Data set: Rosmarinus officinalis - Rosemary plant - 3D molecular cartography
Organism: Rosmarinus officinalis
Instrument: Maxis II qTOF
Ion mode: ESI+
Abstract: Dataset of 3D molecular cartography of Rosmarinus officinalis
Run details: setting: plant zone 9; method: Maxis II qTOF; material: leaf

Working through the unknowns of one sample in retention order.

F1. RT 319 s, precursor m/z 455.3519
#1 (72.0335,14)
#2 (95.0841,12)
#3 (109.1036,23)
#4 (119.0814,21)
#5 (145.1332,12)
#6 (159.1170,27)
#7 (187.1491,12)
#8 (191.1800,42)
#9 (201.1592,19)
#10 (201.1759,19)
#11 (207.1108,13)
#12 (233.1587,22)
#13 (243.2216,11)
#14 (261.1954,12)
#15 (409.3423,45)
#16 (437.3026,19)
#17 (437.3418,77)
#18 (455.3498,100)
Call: Ion formula C30H47O3+; adduct and structure open.

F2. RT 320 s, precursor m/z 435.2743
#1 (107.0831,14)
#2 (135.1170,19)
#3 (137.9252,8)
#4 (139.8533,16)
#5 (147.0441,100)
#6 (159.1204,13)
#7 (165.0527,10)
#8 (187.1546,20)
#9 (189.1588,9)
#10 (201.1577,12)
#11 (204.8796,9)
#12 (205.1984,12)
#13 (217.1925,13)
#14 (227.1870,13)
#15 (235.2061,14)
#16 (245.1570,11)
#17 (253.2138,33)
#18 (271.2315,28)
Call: Tentative composition C25H39O6+.

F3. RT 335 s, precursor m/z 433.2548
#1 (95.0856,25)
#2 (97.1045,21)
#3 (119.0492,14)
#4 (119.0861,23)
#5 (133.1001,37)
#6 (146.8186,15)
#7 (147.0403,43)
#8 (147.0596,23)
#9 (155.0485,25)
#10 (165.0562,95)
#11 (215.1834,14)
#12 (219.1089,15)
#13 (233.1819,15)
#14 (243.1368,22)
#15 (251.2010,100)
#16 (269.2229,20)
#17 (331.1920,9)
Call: Tentative composition C23H38NaO6+. A better scan would help confirm this.

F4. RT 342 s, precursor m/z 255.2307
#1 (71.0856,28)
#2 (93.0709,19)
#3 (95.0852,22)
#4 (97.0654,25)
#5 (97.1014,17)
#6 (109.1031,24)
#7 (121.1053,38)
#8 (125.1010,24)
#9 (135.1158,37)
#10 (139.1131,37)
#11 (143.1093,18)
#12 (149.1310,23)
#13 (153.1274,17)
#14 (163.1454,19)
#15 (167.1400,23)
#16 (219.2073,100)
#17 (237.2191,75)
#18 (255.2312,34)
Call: Ion formula C16H31O2+; adduct and structure open.

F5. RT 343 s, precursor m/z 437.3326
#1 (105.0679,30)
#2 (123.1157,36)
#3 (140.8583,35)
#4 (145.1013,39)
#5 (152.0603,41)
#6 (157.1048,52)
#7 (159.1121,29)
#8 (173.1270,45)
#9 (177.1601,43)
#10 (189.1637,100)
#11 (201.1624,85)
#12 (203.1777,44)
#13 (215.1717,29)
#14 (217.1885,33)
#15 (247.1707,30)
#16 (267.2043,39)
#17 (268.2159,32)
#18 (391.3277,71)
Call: Mass differences fit CH2O2 to 391.3277. By mass alone: 145.1013 C11H13+, 123.1157 C9H15+.

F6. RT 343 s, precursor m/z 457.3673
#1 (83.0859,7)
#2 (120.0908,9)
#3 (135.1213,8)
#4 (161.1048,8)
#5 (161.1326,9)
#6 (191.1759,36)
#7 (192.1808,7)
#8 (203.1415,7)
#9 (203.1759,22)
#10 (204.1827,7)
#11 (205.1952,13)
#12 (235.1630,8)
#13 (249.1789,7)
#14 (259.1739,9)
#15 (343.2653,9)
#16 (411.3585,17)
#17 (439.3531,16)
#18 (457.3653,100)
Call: Ion formula C30H49O3+; adduct and structure open.

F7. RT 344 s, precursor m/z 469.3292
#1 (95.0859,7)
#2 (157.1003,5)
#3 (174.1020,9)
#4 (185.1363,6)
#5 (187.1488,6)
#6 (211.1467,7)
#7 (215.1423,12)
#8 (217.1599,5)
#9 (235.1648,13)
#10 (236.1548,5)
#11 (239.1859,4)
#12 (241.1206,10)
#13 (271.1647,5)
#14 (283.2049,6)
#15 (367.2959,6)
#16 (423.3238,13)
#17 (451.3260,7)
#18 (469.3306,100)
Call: Tentative composition C30H45O4+. A better scan would help confirm this.
Peak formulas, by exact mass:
469.3306 C30H45O4+ (precursor)
423.3238 C29H43O2+ loss of CH2O2
283.2049 C20H27O+
241.1206 C16H17O2+
236.1548 C18H20+•
215.1423 C15H19O+
211.1467 C16H19+
187.1488 C14H19+
157.1003 C12H13+
95.0859 C7H11+

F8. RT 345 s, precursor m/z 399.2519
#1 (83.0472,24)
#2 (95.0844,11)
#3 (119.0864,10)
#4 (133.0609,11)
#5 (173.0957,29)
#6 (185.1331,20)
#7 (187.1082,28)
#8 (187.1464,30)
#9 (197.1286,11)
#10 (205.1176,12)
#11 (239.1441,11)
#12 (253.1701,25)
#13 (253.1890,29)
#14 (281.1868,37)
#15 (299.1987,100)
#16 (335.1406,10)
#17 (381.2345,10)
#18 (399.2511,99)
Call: Ion formula C25H35O4+; adduct and structure open.

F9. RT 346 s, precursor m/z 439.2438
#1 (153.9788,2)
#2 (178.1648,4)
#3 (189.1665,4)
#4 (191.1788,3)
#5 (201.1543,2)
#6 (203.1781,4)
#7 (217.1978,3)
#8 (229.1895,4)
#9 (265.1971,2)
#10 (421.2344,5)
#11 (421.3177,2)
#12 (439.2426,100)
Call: Tentative composition C25H36NaO5+. This ion alone may not settle the call.

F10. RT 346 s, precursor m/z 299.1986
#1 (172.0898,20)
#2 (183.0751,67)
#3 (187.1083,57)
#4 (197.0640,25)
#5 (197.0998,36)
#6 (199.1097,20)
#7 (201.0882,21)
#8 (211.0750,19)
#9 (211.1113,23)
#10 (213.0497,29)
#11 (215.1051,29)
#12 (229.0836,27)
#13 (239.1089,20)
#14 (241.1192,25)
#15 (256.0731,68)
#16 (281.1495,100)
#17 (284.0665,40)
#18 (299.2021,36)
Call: Tentative composition C20H27O2+. A better scan would help confirm this.

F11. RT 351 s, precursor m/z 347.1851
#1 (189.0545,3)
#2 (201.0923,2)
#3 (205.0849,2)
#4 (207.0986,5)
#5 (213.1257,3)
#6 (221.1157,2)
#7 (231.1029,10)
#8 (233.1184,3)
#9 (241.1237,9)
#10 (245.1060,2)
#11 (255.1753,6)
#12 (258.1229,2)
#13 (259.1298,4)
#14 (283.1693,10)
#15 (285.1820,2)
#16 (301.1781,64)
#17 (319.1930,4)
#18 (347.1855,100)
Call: Ion C20H27O5+, likely [M+H]+ of C20H26O5; structure open.
Peak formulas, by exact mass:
347.1855 C20H27O5+ (precursor)
301.1781 C19H25O3+ loss of CH2O2
283.1693 C19H23O2+ loss of CH2O2 + H2O
213.1257 C15H17O+
189.0545 C11H9O3+

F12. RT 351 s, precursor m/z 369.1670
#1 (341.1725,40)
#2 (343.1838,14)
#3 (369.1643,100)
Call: Ion C20H26NaO5+, likely [M+Na]+ of C20H26O5; structure open. This ion alone may not settle the call.
Peak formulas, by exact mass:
369.1643 C20H26NaO5+ (precursor)
341.1725 C19H26NaO4+ loss of CO

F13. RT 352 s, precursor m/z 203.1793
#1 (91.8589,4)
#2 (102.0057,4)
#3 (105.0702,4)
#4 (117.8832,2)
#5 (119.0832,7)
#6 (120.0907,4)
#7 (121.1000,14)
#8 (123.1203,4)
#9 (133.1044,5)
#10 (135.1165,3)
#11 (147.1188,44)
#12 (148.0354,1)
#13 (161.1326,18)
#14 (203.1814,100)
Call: Mass differences fit C3H6 to 161.1326. By mass alone: 161.1326 C12H17+, 135.1165 C10H15+, 121.1000 C9H13+, 105.0702 C8H9+.

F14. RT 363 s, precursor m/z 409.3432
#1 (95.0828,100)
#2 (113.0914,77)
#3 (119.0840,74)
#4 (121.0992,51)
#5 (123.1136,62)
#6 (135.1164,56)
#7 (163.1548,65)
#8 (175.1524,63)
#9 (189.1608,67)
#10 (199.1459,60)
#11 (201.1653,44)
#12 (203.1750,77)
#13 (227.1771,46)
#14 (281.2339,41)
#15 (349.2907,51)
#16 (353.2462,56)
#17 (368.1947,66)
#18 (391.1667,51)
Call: By mass alone: 163.1548 C6H19N4O+, 135.1164 C10H15+.

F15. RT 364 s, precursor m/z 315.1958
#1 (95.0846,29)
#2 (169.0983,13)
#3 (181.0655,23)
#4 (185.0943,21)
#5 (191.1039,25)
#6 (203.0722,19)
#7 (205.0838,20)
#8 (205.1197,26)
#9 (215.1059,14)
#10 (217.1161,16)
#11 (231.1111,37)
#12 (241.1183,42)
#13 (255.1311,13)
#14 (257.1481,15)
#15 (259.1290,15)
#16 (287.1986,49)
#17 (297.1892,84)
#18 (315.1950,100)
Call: Tentative composition C20H27O3+.

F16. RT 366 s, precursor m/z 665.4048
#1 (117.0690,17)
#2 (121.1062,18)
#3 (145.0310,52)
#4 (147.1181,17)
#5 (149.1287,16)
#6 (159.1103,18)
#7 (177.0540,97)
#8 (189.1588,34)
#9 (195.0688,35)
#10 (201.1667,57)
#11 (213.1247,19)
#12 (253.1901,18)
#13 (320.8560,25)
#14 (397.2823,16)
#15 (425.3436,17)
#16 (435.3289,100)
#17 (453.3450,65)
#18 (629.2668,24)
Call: Ion formula C40H57O8+; adduct and structure open. A better scan would help confirm this. Some main peaks are unassigned, so the spectrum may be mixed.

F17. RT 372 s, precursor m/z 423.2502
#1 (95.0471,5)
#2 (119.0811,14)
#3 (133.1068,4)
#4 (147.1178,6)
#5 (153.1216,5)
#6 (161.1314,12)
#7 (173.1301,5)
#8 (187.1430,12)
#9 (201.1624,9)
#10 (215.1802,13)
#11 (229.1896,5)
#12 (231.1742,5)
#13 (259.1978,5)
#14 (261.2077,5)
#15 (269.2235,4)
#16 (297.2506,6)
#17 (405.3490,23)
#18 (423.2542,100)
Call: By mass alone: 161.1314 C12H17+, 119.0811 C4H11N2O2+.

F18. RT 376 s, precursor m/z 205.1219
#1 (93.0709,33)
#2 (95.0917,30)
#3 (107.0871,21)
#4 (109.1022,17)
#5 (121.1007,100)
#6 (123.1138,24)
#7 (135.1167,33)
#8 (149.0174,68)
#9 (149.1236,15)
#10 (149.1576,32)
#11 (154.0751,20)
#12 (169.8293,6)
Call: Tentative composition C13H17O2+.

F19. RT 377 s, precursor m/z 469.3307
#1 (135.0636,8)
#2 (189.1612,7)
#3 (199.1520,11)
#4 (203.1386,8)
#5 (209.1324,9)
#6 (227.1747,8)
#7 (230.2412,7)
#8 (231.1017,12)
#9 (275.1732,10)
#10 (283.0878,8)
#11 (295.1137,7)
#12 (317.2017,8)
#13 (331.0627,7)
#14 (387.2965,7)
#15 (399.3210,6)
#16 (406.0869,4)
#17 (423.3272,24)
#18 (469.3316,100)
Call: Ion formula C30H45O4+; adduct and structure open. A better scan would help confirm this.

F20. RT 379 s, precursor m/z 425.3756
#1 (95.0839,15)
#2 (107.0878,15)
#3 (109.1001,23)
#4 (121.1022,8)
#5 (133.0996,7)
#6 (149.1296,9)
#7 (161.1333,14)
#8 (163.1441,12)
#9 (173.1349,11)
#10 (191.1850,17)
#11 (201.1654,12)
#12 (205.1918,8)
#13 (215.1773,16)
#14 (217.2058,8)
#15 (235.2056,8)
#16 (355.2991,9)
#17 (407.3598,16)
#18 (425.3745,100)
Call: Tentative composition C30H49O+.

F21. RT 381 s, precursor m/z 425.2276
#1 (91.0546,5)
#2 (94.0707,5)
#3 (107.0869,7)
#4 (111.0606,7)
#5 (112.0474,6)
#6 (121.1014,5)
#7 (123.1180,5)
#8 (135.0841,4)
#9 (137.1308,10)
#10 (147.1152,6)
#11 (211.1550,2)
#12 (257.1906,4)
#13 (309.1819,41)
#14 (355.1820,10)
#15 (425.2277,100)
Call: By mass alone: 121.1014 C9H13+, 91.0546 C7H7+.

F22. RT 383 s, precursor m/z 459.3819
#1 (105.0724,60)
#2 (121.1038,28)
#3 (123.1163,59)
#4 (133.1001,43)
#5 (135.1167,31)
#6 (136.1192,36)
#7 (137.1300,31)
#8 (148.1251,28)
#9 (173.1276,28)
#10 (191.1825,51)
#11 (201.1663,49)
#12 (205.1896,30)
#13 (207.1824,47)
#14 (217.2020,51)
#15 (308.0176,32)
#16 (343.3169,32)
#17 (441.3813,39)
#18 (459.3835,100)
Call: Ion formula C30H51O3+; adduct and structure open. Some main peaks are unassigned, so the spectrum may be mixed.

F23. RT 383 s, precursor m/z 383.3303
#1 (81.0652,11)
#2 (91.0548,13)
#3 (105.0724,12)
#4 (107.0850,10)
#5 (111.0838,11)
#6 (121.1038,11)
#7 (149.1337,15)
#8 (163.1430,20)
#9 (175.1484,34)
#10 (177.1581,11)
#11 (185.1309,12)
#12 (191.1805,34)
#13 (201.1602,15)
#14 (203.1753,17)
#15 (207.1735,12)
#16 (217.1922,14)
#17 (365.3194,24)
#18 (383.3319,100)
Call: Ion formula C27H43O+; adduct and structure open.

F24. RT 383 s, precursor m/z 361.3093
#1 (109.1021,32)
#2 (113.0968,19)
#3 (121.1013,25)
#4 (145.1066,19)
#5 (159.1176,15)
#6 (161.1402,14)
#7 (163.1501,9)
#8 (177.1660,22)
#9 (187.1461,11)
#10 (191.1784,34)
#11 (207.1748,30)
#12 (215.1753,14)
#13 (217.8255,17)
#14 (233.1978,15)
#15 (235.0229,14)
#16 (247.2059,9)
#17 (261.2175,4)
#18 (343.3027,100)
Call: Tentative composition C24H41O2+.

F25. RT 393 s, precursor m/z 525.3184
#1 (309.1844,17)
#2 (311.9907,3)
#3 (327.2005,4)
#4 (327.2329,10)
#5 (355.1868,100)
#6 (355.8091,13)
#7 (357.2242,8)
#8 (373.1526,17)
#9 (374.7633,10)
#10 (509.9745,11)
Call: Tentative composition C30H46NaO6+.
Peak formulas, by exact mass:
357.2242 C17H34NaO6+
355.1868 C20H28NaO4+
327.2329 C22H31O2+
309.1844 C21H25O2+
